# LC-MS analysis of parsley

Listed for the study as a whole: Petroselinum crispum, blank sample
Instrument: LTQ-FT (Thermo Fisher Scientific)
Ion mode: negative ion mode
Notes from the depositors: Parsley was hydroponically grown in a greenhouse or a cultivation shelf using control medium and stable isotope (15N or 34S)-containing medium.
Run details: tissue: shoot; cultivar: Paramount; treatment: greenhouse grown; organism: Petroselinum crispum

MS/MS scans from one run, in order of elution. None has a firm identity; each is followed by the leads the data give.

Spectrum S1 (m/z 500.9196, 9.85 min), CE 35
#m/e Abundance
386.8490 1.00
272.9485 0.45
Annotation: Likely inorganic or metal-containing ion. This scan alone may not settle the call.

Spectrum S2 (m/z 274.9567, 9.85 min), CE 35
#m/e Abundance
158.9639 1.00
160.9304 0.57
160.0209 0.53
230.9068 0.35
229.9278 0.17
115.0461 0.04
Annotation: Likely inorganic or metal-containing ion.

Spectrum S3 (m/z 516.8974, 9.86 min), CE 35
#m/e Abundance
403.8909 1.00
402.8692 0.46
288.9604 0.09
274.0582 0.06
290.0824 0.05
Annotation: Likely inorganic or metal-containing ion. This scan alone may not settle the call.

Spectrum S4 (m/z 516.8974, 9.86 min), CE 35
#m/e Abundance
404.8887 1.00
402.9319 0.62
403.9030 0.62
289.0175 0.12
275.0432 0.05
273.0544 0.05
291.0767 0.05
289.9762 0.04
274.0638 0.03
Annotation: Likely inorganic or metal-containing ion.

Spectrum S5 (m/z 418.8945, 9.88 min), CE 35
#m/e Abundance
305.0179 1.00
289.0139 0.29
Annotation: Likely inorganic or metal-containing ion. This scan alone may not settle the call.

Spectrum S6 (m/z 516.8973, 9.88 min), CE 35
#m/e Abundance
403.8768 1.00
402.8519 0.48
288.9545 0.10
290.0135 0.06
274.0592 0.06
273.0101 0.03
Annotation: Likely inorganic or metal-containing ion. This scan alone may not settle the call.

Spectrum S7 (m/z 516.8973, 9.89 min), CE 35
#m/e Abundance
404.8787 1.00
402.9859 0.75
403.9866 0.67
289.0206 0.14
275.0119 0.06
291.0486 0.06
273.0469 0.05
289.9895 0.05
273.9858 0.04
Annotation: Likely inorganic or metal-containing ion.

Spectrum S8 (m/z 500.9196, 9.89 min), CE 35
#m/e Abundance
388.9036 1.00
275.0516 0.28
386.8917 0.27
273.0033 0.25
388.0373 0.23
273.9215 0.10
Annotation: Likely inorganic or metal-containing ion. This scan alone may not settle the call.

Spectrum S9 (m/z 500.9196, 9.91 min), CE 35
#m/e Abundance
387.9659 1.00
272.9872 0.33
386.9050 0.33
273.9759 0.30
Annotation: Likely inorganic or metal-containing ion.

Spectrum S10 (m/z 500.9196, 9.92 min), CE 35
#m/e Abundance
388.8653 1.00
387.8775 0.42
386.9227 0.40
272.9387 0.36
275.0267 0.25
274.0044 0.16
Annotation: Likely inorganic or metal-containing ion.

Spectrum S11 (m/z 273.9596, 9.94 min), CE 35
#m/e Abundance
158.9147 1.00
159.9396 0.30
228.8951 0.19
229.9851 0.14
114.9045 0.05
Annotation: Likely inorganic or metal-containing ion. This scan alone may not settle the call.

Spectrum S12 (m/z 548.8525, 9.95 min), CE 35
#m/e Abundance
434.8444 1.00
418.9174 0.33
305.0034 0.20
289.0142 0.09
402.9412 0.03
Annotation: Likely inorganic or metal-containing ion.

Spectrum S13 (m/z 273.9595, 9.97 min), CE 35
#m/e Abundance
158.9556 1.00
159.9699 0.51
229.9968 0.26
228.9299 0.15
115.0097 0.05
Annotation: Likely inorganic or metal-containing ion.

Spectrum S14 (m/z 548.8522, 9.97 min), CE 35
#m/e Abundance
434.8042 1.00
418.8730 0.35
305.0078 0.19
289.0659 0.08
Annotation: Likely inorganic or metal-containing ion. This scan alone may not settle the call.

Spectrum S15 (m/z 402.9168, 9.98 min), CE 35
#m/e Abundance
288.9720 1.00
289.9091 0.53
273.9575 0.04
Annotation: Likely inorganic or metal-containing ion.
